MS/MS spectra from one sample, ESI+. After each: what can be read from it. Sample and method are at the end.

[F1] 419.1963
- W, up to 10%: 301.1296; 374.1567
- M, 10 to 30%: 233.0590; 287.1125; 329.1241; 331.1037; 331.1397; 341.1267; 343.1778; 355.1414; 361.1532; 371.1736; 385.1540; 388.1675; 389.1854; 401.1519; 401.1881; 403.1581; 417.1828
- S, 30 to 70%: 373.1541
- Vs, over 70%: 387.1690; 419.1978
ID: Precursor loses CH2O to 389.1854, CH4O to 387.1690, C2H6O to 373.1541. Ion formula probably C25H27N2O4+. A better scan would help confirm this. Retention 1.0 min.

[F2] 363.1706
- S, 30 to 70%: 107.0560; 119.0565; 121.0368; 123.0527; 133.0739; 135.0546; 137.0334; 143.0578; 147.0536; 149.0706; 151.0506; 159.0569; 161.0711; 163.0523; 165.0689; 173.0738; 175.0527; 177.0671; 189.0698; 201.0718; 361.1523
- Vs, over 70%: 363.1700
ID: Ion formula probably C22H23N2O3+. This ion alone may not settle the call. Retention 0.6 min.

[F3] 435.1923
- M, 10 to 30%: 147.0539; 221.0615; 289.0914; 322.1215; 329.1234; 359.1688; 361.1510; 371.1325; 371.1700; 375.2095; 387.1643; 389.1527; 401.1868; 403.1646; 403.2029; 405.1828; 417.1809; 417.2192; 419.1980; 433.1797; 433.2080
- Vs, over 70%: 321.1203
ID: Precursor loses H2O to 417.1809, CH4O to 403.1646. Ion formula probably C25H27N2O5+. Retention 1.8 min.

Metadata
MS platform: maXis
Method: C18 reverse phase, ESI positive, maXis
Extract: dichloromethane-methanol (1:1)
Run type: standard
Study: Sarcophyton coral samples from Palau
